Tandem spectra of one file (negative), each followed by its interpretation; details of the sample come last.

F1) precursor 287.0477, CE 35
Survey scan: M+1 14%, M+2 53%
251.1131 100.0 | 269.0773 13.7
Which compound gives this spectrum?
Ion formula probably C16H12ClO3-. This scan alone may not settle the call. Much of the strong signal is not assigned to this ion. Retention 4376 s.

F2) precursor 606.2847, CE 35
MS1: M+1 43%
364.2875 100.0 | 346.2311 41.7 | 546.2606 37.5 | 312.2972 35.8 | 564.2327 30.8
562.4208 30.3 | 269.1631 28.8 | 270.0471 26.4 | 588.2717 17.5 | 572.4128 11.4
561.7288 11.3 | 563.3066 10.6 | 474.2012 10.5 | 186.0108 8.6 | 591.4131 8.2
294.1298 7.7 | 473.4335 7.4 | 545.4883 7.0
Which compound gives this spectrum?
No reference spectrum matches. Formula: undetermined. Retention 4378 s.

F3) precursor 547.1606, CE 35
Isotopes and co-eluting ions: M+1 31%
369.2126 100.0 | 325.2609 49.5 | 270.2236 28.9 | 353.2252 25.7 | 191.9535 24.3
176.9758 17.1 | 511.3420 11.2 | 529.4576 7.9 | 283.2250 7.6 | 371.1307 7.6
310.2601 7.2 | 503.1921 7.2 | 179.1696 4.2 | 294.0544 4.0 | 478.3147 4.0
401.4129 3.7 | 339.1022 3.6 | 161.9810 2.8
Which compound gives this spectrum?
Ion formula probably C30H27O10-. This scan alone may not settle the call. Much of the strong signal is not assigned to this ion. Retention 4331 s.

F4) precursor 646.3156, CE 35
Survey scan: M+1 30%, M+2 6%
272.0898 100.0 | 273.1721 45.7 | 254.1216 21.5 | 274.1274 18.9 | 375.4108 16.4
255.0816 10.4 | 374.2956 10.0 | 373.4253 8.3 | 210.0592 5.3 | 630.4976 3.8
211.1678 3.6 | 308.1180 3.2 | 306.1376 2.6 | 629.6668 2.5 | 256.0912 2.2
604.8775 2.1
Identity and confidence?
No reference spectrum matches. Ranked ion formulas (unconfirmed): C33H48N3O8S- 0.09. Retention 4238 s.

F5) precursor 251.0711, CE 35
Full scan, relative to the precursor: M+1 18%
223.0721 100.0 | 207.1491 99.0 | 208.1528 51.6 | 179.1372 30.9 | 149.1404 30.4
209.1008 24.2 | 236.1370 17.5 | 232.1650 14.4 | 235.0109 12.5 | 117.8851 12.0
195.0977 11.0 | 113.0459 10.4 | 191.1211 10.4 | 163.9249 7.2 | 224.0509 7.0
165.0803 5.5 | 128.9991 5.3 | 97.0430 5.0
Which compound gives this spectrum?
Ion formula probably C16H11O3-. This scan alone may not settle the call. Retention 4360 s.

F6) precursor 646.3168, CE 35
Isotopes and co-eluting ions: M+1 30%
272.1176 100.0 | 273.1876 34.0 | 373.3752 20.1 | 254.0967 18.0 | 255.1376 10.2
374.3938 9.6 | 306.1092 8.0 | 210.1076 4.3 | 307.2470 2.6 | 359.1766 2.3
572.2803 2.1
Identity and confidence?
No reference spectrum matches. Ranked ion formulas (unconfirmed): C33H48N3O8S- 0.09. Retention 4229 s.

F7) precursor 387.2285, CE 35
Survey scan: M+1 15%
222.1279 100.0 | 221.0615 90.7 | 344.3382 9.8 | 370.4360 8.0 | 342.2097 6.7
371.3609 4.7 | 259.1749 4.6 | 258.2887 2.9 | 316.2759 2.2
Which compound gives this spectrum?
Ion formula probably C22H31N2O4-. This scan alone may not settle the call. Retention 4284 s.
Assigned peaks: 222.1279 C16H16N- (C6H15NO4 lost)

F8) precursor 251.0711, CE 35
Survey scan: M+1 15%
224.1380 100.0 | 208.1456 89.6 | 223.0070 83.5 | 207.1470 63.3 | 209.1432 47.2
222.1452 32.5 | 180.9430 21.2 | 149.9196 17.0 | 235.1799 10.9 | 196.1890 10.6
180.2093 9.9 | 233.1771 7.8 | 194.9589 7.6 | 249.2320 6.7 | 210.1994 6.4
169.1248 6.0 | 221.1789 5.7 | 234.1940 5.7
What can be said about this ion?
Ion formula probably C16H11O3-. This scan alone may not settle the call. Much of the strong signal is not assigned to this ion. Retention 4365 s.

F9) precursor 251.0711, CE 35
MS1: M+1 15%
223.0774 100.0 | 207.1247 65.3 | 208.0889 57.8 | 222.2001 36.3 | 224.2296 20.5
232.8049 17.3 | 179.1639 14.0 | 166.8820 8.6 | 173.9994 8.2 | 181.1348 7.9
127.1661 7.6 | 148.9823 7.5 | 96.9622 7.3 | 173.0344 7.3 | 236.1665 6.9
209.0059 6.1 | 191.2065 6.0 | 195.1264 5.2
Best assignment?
Ion formula probably C16H11O3-. Retention 4364 s.

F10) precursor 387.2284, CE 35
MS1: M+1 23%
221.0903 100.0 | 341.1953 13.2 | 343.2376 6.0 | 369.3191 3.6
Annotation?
Ion formula probably C22H31N2O4-. Much of the strong signal is not assigned to this ion. Retention 4278 s.

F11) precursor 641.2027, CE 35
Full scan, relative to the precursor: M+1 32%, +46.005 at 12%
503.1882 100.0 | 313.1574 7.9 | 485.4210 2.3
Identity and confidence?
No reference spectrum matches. Ranked ion formulas (unconfirmed): C29H38O14P- 0.24. Retention 4243 s.

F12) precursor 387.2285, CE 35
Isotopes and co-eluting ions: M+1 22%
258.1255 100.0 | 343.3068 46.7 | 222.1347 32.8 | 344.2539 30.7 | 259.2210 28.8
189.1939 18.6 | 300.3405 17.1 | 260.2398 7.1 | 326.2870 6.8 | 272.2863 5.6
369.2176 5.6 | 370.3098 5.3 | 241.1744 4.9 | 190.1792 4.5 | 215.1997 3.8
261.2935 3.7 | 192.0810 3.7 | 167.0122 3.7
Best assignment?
Ion formula probably C22H31N2O4-. Much of the strong signal is not assigned to this ion. Retention 4326 s.

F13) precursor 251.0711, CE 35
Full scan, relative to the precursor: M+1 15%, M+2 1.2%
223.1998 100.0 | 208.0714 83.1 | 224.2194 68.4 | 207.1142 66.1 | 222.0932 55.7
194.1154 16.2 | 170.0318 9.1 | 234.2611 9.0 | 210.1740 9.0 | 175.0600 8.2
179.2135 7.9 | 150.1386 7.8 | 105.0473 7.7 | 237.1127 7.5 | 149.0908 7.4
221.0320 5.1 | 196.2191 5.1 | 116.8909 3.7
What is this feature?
Ion formula probably C16H11O3-. This scan alone may not settle the call. Retention 4367 s.

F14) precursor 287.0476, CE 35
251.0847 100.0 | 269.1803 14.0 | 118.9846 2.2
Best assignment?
Ion formula probably C16H12ClO3-. This scan alone may not settle the call. Much of the strong signal is not assigned to this ion. Retention 4375 s.

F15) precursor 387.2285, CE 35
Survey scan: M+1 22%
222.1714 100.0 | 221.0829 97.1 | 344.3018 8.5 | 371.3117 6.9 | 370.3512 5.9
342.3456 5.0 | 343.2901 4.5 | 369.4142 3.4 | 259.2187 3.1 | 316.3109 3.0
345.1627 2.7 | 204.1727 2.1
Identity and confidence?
Ion formula probably C22H31N2O4-. This scan alone may not settle the call. Retention 4286 s.
Assigned peaks: 221.0829 C12H13O4- (C10H18N2 lost) | 222.1714 C10H24NO4- (C12H7N lost)

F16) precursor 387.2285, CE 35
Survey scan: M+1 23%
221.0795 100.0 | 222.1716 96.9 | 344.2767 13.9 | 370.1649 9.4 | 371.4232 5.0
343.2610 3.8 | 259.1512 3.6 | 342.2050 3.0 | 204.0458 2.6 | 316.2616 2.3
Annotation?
Ion formula probably C22H31N2O4-. This scan alone may not settle the call. Much of the strong signal is not assigned to this ion. Retention 4288 s.

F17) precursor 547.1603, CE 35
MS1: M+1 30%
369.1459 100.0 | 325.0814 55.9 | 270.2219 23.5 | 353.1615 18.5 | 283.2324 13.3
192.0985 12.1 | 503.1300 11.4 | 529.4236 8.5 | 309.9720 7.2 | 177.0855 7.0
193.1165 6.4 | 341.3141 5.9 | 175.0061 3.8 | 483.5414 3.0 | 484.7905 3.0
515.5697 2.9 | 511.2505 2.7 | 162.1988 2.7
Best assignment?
Ion formula probably C30H27O10-. This scan alone may not settle the call. Much of the strong signal is not assigned to this ion. Retention 4326 s.

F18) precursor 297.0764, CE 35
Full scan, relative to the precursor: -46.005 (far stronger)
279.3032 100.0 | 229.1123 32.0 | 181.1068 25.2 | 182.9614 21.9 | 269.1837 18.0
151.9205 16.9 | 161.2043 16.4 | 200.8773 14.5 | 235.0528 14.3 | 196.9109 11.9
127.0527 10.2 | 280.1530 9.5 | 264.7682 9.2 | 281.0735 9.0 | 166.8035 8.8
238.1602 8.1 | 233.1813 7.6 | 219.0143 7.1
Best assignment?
Ion formula probably C17H13O5-. Much of the strong signal is not assigned to this ion. Retention 4377 s.

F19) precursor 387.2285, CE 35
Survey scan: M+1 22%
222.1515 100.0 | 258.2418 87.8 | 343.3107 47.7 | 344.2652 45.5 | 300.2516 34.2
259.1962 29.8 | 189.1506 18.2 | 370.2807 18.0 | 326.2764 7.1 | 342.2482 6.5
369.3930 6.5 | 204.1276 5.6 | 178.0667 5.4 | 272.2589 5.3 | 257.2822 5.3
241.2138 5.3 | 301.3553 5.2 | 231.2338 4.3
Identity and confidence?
Ion formula probably C22H31N2O4-. Much of the strong signal is not assigned to this ion. Retention 4331 s.

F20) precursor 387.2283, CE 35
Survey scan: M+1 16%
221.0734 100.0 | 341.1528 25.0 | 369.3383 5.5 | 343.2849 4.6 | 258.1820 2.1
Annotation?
Ion formula probably C22H31N2O4-. This scan alone may not settle the call. Much of the strong signal is not assigned to this ion. Retention 4277 s.

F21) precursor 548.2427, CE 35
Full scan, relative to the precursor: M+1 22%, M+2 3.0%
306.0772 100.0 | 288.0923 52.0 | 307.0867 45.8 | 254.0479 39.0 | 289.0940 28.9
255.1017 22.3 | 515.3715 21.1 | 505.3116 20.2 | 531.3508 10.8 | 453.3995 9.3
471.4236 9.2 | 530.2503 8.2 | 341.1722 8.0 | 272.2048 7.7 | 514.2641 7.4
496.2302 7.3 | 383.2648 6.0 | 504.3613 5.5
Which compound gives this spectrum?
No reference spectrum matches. Ranked ion formulas (unconfirmed): C27H38N3O7S- 0.23. Retention 4234 s.

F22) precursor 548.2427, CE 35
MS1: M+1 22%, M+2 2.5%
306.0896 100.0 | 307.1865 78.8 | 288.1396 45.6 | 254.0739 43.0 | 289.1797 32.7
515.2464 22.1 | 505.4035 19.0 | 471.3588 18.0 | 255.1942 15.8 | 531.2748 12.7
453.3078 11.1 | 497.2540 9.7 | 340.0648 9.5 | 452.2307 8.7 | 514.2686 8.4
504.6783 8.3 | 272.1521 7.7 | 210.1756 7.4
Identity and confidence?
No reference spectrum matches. Ranked ion formulas (unconfirmed): C27H38N3O7S- 0.10. Retention 4232 s.

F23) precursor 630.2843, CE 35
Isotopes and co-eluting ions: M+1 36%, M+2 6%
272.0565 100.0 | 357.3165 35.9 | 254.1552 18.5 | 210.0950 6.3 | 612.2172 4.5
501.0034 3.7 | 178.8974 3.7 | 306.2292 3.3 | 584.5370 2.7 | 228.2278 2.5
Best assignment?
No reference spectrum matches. Ranked ion formulas (unconfirmed): C32H44N3O8S- 0.20. Retention 4292 s.

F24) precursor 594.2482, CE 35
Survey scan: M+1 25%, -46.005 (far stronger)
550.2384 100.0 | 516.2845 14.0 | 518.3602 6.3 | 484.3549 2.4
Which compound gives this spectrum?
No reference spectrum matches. Ranked ion formulas (unconfirmed): C34H38F2NO4S- 0.14. Retention 4245 s.

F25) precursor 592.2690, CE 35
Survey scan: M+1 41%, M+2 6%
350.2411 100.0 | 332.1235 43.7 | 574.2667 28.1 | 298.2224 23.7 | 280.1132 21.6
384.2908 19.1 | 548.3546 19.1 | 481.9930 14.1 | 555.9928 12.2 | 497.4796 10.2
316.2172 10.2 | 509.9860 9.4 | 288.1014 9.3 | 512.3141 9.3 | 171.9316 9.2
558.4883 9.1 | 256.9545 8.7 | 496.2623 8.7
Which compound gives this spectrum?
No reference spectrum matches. Ranked ion formulas (unconfirmed): C29H42N3O8S- 0.11. Retention 4312 s.

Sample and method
Listed for the study as a whole: Petroselinum crispum, blank sample
Acquired on: LTQ-FT (Thermo Fisher Scientific)
Run details: cultivar: Paramount; tissue: root; organism: Petroselinum crispum; treatment: cultivation shelf grown
Title: LC-MS analysis of parsley
